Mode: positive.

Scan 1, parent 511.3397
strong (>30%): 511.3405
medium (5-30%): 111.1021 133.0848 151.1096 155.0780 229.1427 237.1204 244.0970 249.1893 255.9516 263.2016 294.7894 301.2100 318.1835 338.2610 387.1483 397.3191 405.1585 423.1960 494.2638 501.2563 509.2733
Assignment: Tentative composition C30H48NaO5+. A better scan would help confirm this. Observed at 5.4 min.

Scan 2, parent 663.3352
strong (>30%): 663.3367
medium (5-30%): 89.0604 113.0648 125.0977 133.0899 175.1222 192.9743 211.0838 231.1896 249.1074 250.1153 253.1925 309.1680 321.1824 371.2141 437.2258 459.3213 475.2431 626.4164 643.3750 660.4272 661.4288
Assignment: Tentative composition C33H52NaO12+. A better scan would help confirm this. Observed at 5.4 min.

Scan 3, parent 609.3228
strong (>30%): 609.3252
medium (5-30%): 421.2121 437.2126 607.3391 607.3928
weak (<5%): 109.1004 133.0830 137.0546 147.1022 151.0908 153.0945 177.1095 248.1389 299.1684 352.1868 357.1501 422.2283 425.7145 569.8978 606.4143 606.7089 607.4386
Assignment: Tentative composition C30H50NaO11+. Another ion of the same compound would help confirm this. Observed at 5.4 min.

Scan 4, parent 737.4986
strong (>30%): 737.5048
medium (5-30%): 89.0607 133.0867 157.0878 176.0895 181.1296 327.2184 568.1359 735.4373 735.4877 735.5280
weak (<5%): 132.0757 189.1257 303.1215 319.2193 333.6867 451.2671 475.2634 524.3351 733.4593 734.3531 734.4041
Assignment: Tentative composition C36H74NaO13+. Another ion of the same compound would help confirm this. Observed at 5.4 min.

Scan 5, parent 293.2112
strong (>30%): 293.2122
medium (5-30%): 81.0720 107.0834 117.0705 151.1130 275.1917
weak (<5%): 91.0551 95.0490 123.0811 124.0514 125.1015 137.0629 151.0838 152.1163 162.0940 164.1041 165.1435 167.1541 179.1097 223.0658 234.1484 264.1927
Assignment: Tentative composition C18H29O3+. Observed at 5.4 min.

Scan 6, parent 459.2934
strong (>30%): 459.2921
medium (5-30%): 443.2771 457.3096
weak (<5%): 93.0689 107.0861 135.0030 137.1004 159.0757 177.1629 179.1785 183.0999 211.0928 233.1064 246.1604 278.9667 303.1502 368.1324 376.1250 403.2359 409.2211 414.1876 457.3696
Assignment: Small ions: 159.0757 C6H11N2O3+, 107.0861 C8H11+. No formula scored well. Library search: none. Observed at 5.4 min.

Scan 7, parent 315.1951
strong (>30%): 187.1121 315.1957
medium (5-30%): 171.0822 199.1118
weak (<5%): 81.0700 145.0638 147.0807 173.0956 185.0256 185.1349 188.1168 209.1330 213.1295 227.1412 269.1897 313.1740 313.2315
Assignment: [M+H]+ of C20H26O3; best candidate, uncertain: CC(C)c1ccc2c(c1)C(=O)CC1C(C)(C(=O)O)CCCC21C. Observed at 5.5 min.
Possible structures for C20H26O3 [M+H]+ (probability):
  CC(C)c1ccc2c(c1)C(=O)CC1C(C)(C(=O)O)CCCC21C (0.65)
  CC(C)c1ccc2c(c1)C(=O)CC1C(C)(C)CCCC21C(=O)O (0.06)
  CC(C)c1ccc2c(c1)C(=O)CC1C(C)(OC=O)CCCC21C (0.05)
  CC(C)c1ccc2c(c1)CC(=O)C1C(C)(C(=O)O)CCCC21C (0.04)
  CC(C)c1ccc2c(c1)C(=O)CC1(C)C(C(=O)O)CCCC21C (0.04)
  none of these (0.16)
Fragment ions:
  147.0807: C10H11O+
  173.0956: C12H13O+
  187.1121: C13H15O+
  199.1118: C14H15O+
  209.1330: C16H17+
  269.1897: C19H25O+
  315.1957: precursor

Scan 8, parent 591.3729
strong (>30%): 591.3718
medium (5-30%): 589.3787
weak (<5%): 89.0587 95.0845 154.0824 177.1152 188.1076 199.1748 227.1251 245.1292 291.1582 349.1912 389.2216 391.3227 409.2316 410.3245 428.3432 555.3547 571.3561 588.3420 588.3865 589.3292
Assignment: Tentative composition C28H56NaO11+. Another ion of the same compound would help confirm this. Observed at 5.5 min.

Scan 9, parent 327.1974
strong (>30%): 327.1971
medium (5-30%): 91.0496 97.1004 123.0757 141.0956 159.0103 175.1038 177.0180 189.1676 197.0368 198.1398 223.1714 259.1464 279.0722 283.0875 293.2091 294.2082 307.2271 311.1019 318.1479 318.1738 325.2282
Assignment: Tentative composition C18H31O3S+. A better scan would help confirm this. Observed at 5.5 min.

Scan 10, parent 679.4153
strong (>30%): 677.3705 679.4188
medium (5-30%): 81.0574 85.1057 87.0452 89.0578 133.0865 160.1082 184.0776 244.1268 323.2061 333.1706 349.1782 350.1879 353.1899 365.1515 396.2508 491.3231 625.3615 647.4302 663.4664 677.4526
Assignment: Tentative composition C39H60NaO8+. A better scan would help confirm this. Observed at 5.6 min.

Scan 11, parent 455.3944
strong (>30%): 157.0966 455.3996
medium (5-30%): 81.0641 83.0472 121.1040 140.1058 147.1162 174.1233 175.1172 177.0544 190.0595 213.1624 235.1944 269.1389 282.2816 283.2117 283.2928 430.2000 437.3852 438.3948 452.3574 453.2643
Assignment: Mass differences fit H2O to 437.3852. Ranked ion formulas (unconfirmed): C25H51N4O3+ (score 0.51, explains 54%). If right, neutral C25H50N4O3, [M+H]+. Assuming C25H51N4O3+: fragment formulas: 437.3852 C25H49N4O2+, 283.2117 C14H27N4O2+, 213.1624 C16H21+, 177.0544 C10H9O3+, 174.1233 C7H16N3O2+, 157.0966 C7H13N2O2+, 147.1162 C11H15+. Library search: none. Observed at 5.6 min.

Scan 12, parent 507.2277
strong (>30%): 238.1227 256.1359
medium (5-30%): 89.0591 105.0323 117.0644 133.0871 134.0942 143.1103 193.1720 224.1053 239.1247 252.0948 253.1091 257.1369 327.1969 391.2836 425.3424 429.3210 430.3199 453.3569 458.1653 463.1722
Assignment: Likely Asperphenamate, O=C(NC(COC(=O)C(Cc1ccccc1)NC(=O)c1ccccc1)Cc1ccccc1)c1ccccc1 (C32H30N2O4, [M+H]+). Observed at 5.6 min.
Possible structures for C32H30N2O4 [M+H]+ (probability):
  Asperphenamate, O=C(NC(COC(=O)C(Cc1ccccc1)NC(=O)c1ccccc1)Cc1ccccc1)c1ccccc1 (0.82)
  Aurantiamide benzoate, O=C(NC(Cc1ccccc1)C(=O)NC(COC(=O)c1ccccc1)Cc1ccccc1)c1ccccc1 (0.04)
  none of these (0.14)
Fragment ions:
  224.1053: C12H16O4+•
  238.1227: C16H16NO+ (piece *CC(Cc1ccccc1)NC(=O)c1ccccc1)
  252.0948: C20H12+•
  253.1091: C16H15NO2+•

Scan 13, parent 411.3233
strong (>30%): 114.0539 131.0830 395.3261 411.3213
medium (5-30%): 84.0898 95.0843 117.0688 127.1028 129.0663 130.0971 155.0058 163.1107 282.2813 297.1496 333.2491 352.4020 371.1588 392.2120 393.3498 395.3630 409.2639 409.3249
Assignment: Mass differences fit C5H7NO3 to 282.2813. Small ions: 130.0971 C5H12N3O+. No formula scored well. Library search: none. Observed at 5.6 min.

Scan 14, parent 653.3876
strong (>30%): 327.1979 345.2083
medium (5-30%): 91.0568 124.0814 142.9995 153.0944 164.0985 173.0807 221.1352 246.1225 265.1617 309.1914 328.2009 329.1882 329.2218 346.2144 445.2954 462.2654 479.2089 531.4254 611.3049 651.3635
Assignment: Tentative composition C36H61O6S2+. A better scan would help confirm this. Observed at 5.6 min.
Fragment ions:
  91.0568: C4H11S+
  173.0807: C8H13O4+
  221.1352: C14H21S+
  265.1617: C16H25OS+
  309.1914: C15H33O2S2+
  327.1979: C18H31O3S+
  329.1882: C24H25O+
  345.2083: C18H33O4S+
  531.4254: C34H59O2S+

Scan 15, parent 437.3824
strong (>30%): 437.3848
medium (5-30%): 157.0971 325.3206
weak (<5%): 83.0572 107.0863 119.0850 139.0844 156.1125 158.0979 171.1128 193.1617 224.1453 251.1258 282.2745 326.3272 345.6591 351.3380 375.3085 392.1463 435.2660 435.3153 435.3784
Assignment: Small ions: 156.1125 C7H14N3O+, 119.0850 C9H11+, 107.0863 C8H11+. No formula scored well. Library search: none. Observed at 5.7 min.
